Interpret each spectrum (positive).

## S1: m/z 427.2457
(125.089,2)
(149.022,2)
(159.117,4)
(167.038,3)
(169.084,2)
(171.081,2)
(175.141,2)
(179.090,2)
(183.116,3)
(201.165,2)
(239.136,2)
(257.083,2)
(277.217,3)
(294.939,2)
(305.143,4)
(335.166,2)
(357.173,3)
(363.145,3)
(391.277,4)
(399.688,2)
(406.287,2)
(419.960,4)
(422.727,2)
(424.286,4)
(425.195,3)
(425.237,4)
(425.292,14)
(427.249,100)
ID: Tentative composition C24H36NaO5+. A better scan would help confirm this. Retention time: 4.1 min.

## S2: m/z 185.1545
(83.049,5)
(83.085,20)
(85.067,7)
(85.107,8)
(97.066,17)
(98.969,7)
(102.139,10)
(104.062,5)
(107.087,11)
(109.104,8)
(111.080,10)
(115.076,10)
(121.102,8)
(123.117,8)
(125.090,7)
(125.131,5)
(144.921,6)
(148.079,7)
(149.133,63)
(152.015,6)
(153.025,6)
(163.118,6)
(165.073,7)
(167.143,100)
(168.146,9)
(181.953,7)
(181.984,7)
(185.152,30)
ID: [M+H]+ of C11H20O2; probably gamma-Undecalactone, CCCCCCCC1CCC(=O)O1 or a near isomer. Likely class: Lactones. Retention time: 4.2 min.
Possible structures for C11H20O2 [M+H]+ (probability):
gamma-Undecalactone, CCCCCCCC1CCC(=O)O1: 13%
CCCCCCC1(C)CCC(=O)O1: 10%
delta-Undecalactone, CCCCCCC1CCCC(=O)O1: 10%
5-methyl-6-pentyloxan-2-one, CCCCCC1OC(=O)CCC1C: 6%
9-Methyldecano-4-lactone, CC(C)CCCCC1CCC(=O)O1: 5%
not listed: 56%
Peak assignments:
167.143: C11H19O+ loss of H2O
149.133: C11H17+ loss of 2 H2O
123.117: C9H15+ loss of C2H6O2
121.102: C9H13+ loss of C2H8O2
115.076: C6H11O2+ loss of C5H10
83.085: C6H11+
83.049: C5H7O+

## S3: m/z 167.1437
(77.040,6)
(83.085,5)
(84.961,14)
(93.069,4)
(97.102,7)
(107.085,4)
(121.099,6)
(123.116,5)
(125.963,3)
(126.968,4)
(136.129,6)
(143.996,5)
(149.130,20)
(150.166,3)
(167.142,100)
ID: Composition C11H19O+; not identified further. A better scan would help confirm this. Retention time: 4.2 min.

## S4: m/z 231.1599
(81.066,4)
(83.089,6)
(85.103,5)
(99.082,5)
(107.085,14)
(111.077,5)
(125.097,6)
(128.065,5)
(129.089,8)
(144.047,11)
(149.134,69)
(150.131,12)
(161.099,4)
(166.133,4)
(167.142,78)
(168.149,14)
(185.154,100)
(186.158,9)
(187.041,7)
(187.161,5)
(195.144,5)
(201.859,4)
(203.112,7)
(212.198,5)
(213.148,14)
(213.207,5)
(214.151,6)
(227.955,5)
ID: Likely formula C12H22O4 ([M+H]+, ion C12H23O4+). Retention time: 4.2 min.
Peak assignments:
185.154: C11H21O2+ loss of CH2O2
149.134: C11H17+ loss of CH6O4
125.097: C8H13O+
107.085: C8H11+

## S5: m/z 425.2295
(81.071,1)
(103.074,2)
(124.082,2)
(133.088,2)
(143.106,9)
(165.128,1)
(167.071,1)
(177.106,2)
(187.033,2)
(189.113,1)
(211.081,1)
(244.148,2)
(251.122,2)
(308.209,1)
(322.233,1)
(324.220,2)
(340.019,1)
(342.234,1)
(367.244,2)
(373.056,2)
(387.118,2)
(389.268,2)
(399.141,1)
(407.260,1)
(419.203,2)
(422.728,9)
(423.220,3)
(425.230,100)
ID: Composition C24H34NaO5+; not identified further. This ion alone may not settle the call. Retention time: 4.2 min.

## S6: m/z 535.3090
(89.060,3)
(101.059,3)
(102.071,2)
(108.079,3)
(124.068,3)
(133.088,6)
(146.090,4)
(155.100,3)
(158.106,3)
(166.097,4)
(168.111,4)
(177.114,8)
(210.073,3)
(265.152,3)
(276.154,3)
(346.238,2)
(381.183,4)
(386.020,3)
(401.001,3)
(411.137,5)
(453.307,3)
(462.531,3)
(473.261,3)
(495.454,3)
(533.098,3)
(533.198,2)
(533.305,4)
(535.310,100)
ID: Tentative composition C24H48NaO11+. This ion alone may not settle the call. Retention time: 4.3 min.

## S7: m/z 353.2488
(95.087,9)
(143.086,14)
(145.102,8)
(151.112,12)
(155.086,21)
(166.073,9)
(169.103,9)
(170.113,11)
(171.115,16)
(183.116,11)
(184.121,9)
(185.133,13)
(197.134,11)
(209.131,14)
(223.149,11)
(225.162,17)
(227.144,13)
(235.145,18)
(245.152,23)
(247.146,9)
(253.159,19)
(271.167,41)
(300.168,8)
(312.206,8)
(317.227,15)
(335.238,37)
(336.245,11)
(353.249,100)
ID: Composition C24H33O2+; not identified further. A better scan would help confirm this. Retention time: 4.4 min.

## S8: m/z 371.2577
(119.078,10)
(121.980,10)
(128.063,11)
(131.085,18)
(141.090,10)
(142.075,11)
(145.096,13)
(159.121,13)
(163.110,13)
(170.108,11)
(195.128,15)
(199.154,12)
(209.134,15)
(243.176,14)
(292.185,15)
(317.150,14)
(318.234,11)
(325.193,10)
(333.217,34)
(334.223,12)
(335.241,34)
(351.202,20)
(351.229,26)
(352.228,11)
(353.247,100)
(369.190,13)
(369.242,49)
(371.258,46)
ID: Tentative composition C24H35O3+. Retention time: 4.4 min.

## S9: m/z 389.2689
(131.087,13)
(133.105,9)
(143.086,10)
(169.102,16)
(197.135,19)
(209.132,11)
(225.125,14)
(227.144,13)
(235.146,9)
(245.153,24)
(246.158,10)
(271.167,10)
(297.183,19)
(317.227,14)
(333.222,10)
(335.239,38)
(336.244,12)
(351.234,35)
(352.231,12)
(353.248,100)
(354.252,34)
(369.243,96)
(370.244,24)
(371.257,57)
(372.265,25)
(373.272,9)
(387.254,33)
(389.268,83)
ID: [M+H-H2O]+ of C24H38O5; probably 7-Ketodeoxycholic acid, CC(CCC(=O)O)C1CCC2C3C(=O)CC4CC(O)CCC4(C)C3CC(O)C12C or a near isomer. Retention time: 4.4 min.

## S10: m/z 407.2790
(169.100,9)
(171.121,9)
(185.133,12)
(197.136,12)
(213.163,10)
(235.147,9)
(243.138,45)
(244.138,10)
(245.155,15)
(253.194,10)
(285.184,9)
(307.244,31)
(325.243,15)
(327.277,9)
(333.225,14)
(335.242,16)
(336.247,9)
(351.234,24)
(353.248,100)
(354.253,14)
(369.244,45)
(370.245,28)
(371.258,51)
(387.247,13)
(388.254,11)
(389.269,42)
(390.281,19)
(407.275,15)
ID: Composition C24H39O5+; not identified further. A better scan would help confirm this. Retention time: 4.4 min.

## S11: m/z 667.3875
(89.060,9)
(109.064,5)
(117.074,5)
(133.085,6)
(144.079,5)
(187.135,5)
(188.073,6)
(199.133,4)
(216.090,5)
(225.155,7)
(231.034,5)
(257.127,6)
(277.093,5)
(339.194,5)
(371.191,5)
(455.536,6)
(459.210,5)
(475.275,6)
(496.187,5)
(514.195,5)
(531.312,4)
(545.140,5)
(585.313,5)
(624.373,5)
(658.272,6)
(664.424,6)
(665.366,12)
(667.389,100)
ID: Tentative composition C30H60NaO14+. This ion alone may not settle the call. Retention time: 4.4 min.

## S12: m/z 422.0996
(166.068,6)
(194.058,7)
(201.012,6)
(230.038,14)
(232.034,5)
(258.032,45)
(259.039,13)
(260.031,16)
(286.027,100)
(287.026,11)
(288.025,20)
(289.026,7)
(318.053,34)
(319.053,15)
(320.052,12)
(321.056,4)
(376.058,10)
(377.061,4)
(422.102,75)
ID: [M+H]+ of C20H20ClNO7, probably O-Des[2-aminoethyl]-O-carboxymethyl dehydroamlodipine, CCOC(=O)c1c(COCC(=O)O)nc(C)c(C(=O)OC)c1-c1ccccc1Cl. Likely class: Benzene and substituted derivatives. Retention time: 4.5 min.
Possible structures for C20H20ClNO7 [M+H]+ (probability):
O-Des[2-aminoethyl]-O-carboxymethyl dehydroamlodipine, CCOC(=O)c1c(COCC(=O)O)nc(C)c(C(=O)OC)c1-c1ccccc1Cl: 85%
not listed: 15%
Peak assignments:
422.102: C20H21ClNO7+ (precursor)
318.053: C16H13ClNO4+
286.027: C15H9ClNO3+
260.031: C13H8O6+•
258.032: C14H9ClNO2+
230.038: C13H9ClNO+
194.058: C7H13ClNO3+

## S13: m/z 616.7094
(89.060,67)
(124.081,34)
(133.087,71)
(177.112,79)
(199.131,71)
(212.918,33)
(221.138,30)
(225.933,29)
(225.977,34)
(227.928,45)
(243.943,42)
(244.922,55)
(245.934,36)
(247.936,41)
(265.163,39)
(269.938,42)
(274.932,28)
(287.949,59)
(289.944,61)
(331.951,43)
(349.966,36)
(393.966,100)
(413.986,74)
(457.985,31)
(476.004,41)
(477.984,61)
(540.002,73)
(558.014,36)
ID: Likely inorganic or metal-containing ion. A better scan would help confirm this. Retention time: 4.6 min.

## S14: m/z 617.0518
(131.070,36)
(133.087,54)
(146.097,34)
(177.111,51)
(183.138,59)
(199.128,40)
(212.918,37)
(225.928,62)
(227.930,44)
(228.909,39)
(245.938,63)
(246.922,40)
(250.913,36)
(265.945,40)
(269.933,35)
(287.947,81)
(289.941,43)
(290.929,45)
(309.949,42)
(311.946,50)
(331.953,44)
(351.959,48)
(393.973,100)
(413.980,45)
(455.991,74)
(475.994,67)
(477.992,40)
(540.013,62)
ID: Likely inorganic or metal-containing ion. Retention time: 4.6 min.

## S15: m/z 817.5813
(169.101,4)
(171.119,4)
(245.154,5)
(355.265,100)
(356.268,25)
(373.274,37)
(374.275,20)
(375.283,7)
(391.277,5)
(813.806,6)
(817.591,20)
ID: Tentative composition C48H81O10+. Retention time: 4.7 min.
Possible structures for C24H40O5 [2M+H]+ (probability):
cholic acid, CC(CCC(=O)O)C1CCC2C3C(O)CC4CC(O)CCC4(C)C3CC(O)C12C: 30%
not listed: 70%
Peak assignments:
373.274: C24H37O3+
355.265: C24H35O2+
245.154: C16H21O2+
169.101: C13H13+

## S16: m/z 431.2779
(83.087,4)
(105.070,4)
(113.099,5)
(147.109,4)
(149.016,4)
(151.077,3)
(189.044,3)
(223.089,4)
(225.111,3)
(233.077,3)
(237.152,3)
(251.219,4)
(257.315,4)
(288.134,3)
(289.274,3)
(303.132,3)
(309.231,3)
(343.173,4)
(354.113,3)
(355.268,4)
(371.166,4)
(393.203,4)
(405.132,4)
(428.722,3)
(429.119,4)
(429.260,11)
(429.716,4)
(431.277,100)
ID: Tentative composition C24H40NaO5+. A better scan would help confirm this. Retention time: 4.7 min.

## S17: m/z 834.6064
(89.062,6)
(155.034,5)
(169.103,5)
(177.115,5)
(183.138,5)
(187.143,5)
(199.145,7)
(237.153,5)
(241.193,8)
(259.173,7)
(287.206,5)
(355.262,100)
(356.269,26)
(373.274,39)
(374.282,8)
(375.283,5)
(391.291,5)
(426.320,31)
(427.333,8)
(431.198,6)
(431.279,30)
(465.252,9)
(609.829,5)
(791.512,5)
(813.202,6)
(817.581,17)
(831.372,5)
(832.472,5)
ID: Tentative composition C48H84NO10+. This ion alone may not settle the call. Retention time: 4.7 min.

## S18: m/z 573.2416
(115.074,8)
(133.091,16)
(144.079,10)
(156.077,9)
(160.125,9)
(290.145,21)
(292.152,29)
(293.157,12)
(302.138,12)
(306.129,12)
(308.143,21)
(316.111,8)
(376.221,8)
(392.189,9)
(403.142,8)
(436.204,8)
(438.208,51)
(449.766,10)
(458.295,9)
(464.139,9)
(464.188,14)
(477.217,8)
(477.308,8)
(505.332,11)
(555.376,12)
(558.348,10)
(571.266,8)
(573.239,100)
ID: Likely formula C33H33FN2O6 ([M+H]+, ion C33H34FN2O6+). A better scan would help confirm this. Retention time: 4.7 min.
Peak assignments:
573.239: C33H34FN2O6+ (precursor)
477.217: C28H31NO6+•
464.139: C25H21FN2O6+•
292.152: C20H19FN+
290.145: C16H19FN2O2+•
160.125: C12H16+•

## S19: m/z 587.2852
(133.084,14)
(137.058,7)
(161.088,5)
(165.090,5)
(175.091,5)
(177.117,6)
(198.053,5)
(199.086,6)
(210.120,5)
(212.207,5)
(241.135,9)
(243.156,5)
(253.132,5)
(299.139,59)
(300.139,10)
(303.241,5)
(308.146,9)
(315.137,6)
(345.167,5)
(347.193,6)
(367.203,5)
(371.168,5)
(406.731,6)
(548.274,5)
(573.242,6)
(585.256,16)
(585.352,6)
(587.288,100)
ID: Likely formula C33H38N4O6 ([M+H]+, ion C33H39N4O6+). Likely class: Tetrapyrroles and derivatives. A better scan would help confirm this. Retention time: 4.7 min.
Possible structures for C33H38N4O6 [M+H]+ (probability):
CC=C1C(=Cc2[nH]c(C=c3[nH]c(=CC4=NC(=O)C(CC)=C4C)c(C)c3CCC(=O)O)c(CCC(=O)O)c2C)N=C(O)C1C: 27%
C=Cc1c(CC2=NC(=O)C(CCC(=O)O)=C2C)[nH]c(Cc2[nH]c(CC3=NC(=O)C(CCC(=O)O)=C3C)c(C)c2CC)c1C: 4%
not listed: 69%
Peak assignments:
587.288: C33H39N4O6+ (precursor)
367.203: C22H27N2O3+
347.193: C14H27N4O6+
315.137: C20H17N3O+•
300.139: C21H18NO+
299.139: C17H19N2O3+
241.135: C15H17N2O+

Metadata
Source: Homo sapiens
MS platform: maXis impact HD
Study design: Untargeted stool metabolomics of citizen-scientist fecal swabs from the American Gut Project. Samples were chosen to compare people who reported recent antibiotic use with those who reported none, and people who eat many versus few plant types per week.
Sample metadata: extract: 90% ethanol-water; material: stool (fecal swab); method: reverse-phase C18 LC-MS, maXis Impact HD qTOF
Dataset: American Gut Phase 1 - Metabolomics
Keywords: human, stool, fecal, metabolome
MassIVE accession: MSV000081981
